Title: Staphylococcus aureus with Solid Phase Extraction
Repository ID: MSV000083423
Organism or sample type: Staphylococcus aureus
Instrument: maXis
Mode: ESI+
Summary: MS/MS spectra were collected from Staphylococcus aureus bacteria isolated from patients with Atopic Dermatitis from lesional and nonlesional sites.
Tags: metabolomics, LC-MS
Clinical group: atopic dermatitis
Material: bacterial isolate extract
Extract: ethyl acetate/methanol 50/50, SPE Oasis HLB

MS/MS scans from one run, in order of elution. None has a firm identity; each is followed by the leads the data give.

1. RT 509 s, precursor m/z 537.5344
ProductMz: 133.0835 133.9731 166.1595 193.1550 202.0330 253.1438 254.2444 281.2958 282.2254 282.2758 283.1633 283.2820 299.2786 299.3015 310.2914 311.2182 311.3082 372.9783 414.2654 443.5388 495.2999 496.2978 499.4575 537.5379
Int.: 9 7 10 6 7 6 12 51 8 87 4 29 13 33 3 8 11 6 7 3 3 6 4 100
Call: Tentatively N-[2-(hexadecanoylamino)ethyl]hexadecanamide, CCCCCCCCCCCCCCCC(=O)NCCNC(=O)CCCCCCCCCCCCCCC or a related isomer (C34H68N2O2, [M+H]+). Class: Fatty Acyls. This scan alone may not settle the call.
Chance of each structure for C34H68N2O2 [M+H]+: N-[2-(hexadecanoylamino)ethyl]hexadecanamide, CCCCCCCCCCCCCCCC(=O)NCCNC(=O)CCCCCCCCCCCCCCC, p=63% | none of these, p=37%
Assigned peaks: 537.5379 precursor | 299.3015 C18H39N2O+ | 282.2758 C18H36NO+ | 281.2958 C18H37N2+ | 254.2444 C16H32NO+ | 166.1595 C11H20N+

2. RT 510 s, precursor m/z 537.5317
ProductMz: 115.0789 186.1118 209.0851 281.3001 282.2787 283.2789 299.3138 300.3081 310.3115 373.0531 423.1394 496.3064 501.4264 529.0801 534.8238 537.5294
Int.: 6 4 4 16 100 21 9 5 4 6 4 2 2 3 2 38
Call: C34H69N2O2+; most likely C34H68N2O2 as [M+H]+. No structure assigned. This scan alone may not settle the call.
Chance of each structure for C34H68N2O2 [M+H]+: N-[2-(hexadecanoylamino)ethyl]hexadecanamide, CCCCCCCCCCCCCCCC(=O)NCCNC(=O)CCCCCCCCCCCCCCC, p=45% | none of these, p=55%
Assigned peaks: 537.5294 precursor | 282.2787 C18H36NO+

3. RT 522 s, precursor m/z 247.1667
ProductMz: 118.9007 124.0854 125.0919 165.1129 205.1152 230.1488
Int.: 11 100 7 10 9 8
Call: Composition C12H19N6+; not identified further. This scan alone may not settle the call.
Assigned peaks: 165.1129 C8H13N4+ | 124.0854 C6H10N3+

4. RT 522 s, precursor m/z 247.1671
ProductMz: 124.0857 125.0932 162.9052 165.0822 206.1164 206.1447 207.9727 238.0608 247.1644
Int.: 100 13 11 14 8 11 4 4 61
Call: Composition C12H19N6+; not identified further. This scan alone may not settle the call.
Assigned peaks: 247.1644 precursor | 124.0857 C6H10N3+

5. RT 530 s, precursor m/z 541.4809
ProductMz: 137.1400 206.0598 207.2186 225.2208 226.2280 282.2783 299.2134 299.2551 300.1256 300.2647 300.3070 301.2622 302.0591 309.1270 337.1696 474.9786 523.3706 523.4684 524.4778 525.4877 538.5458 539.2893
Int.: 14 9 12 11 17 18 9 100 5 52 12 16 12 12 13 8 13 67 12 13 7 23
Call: Best ion formula, uncertain: C33H65O5+. Class: Glycerolipids.
Assigned peaks: 523.4684 C33H63O4+ | 299.2551 C18H35O3+ | 225.2208 C15H29O+

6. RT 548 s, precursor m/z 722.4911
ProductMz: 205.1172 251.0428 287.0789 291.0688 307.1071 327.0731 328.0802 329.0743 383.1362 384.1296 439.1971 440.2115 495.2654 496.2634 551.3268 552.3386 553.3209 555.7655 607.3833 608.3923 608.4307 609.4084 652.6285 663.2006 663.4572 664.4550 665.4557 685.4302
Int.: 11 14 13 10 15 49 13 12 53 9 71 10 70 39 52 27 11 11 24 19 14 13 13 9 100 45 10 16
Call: Tentative formulas, best first: C37H73NO10P+ (93% of fragment height).

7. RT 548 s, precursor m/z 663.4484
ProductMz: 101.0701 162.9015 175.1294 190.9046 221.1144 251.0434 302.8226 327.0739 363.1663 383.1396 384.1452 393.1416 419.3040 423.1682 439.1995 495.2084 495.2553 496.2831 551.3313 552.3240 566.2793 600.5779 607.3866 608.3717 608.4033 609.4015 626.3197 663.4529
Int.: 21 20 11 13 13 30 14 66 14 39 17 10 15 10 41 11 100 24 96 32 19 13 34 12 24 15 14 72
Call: C42H64O4P+; most likely C42H63O4P as [M+H]+. No structure assigned. Class: Organic phosphoric acids and derivatives.
Chance of each structure for C42H63O4P [M+H]+: Tris(2,4-di-tert-butylphenyl)phosphate, CC(C)(C)c1ccc(OP(=O)(Oc2ccc(C(C)(C)C)cc2C(C)(C)C)Oc2ccc(C(C)(C)C)cc2C(C)(C)C)c(C(C)(C)C)c1, p=22% | CC(C)(C)c1cc(OP(=O)(Oc2ccc(C(C)(C)C)cc2C(C)(C)C)Oc2ccc(C(C)(C)C)cc2C(C)(C)C)cc(C(C)(C)C)c1, p=4% | none of these, p=74%
Assigned peaks: 663.4529 precursor | 609.4015 C38H58O4P+ | 607.3866 C38H56O4P+ | 551.3313 C34H48O4P+ | 439.1995 C26H32O4P+ | 423.1682 C25H28O4P+ | 383.1396 C22H24O4P+ | 327.0739 C18H16O4P+ | 251.0434 C12H12O4P+

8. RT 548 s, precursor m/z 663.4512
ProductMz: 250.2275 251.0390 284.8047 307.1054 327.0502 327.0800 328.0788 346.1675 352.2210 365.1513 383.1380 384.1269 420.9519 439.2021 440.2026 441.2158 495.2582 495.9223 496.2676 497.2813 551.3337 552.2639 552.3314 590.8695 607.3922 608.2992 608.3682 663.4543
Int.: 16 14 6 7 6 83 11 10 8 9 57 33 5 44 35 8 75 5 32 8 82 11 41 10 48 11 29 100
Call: [M+H]+ of C42H63O4P, probably Tris(2,4-di-tert-butylphenyl)phosphate, CC(C)(C)c1ccc(OP(=O)(Oc2ccc(C(C)(C)C)cc2C(C)(C)C)Oc2ccc(C(C)(C)C)cc2C(C)(C)C)c(C(C)(C)C)c1.

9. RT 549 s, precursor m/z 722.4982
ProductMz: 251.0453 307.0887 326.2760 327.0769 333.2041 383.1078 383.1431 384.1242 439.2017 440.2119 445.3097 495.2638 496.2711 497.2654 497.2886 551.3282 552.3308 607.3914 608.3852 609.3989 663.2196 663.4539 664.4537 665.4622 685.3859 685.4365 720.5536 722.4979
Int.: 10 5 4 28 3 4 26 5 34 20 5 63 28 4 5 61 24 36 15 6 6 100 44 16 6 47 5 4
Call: Tentative formulas, best first: C44H68NO7+ (81% of fragment height).

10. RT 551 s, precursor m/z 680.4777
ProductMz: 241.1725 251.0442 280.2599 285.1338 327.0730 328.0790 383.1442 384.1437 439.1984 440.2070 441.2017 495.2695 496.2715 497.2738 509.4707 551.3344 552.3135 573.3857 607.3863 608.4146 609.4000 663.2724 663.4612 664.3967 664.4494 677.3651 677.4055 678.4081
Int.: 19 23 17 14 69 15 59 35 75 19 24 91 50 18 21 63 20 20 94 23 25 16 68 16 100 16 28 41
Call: Best ion formula, uncertain: C42H67NO4P+. Class: Organic phosphoric acids and derivatives. This scan alone may not settle the call.
Assigned peaks: 664.4494 C41H63NO4P+ | 609.4000 C38H58O4P+ | 608.4146 C38H59NO3P+ | 607.3863 C38H56O4P+ | 509.4707 C36H61O+ | 495.2695 C30H40O4P+ | 439.1984 C26H32O4P+ | 280.2599 C18H34NO+ | 251.0442 C12H12O4P+

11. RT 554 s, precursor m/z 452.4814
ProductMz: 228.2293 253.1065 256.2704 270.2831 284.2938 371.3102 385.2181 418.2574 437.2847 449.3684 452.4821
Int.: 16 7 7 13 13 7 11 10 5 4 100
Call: Best ion formula, uncertain: C30H62NO+.

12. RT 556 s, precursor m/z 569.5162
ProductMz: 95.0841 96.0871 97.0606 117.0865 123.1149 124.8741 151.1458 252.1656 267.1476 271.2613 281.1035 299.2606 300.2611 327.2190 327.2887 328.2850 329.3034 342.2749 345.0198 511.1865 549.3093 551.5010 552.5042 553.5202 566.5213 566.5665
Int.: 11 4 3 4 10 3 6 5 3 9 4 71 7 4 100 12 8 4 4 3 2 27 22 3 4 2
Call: Best ion formula, uncertain: C35H69O5+.
Assigned peaks: 551.5010 C35H67O4+ | 329.3034 C20H41O3+ | 327.2887 C20H39O3+ | 271.2613 C17H35O2+ | 151.1458 C11H19+ | 123.1149 C9H15+ | 95.0841 C7H11+

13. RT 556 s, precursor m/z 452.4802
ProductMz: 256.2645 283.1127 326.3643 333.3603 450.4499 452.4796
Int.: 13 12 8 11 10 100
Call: Best ion formula, uncertain: C30H62NO+. This scan alone may not settle the call.

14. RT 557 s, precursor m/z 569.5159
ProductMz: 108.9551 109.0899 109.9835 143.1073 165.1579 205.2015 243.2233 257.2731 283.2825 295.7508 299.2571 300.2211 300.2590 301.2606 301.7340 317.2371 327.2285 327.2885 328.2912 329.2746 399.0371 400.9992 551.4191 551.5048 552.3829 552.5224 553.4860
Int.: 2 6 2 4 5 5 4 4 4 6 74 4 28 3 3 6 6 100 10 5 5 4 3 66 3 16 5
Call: C35H69O5+; most likely C35H68O5 as [M+H]+. No structure assigned. This scan alone may not settle the call.
Assigned peaks: 553.4860 C34H65O5+ | 551.5048 C35H67O4+ | 327.2885 C20H39O3+ | 299.2571 C18H35O3+ | 143.1073 C8H15O2+

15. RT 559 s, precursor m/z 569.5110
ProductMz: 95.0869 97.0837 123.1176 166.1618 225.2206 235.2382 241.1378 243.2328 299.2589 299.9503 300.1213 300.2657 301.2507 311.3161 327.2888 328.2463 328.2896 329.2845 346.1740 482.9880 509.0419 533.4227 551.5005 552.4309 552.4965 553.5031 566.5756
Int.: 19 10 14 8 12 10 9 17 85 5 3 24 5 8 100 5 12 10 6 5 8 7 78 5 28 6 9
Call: Best ion formula, uncertain: C35H69O5+.
Assigned peaks: 551.5005 C35H67O4+ | 327.2888 C20H39O3+ | 301.2507 C21H33O+ | 299.2589 C18H35O3+ | 243.2328 C15H31O2+ | 225.2206 C15H29O+ | 123.1176 C9H15+ | 95.0869 C7H11+

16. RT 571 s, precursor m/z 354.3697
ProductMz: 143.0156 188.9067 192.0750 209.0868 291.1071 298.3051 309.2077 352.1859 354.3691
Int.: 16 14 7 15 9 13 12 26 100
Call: Composition C23H48NO+; not identified further. This scan alone may not settle the call.

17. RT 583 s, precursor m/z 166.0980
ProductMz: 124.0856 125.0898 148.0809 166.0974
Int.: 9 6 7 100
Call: Composition C8H12N3O+; not identified further. This scan alone may not settle the call.

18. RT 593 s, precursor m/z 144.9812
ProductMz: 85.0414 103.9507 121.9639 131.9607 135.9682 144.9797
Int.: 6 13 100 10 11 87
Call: Best ion formula, uncertain: C2H7ClO3P+. This scan alone may not settle the call. Much of the strong signal is not assigned to this ion.

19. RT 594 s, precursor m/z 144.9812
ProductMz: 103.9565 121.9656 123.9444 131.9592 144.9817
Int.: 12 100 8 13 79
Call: Likely inorganic or metal-containing ion.

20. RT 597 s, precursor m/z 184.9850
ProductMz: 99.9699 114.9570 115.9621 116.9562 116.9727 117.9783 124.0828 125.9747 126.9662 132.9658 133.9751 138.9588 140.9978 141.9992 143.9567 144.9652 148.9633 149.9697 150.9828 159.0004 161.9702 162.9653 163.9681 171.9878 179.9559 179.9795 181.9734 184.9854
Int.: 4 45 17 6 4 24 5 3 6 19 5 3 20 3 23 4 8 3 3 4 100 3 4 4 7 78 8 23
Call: Likely inorganic or metal-containing ion.
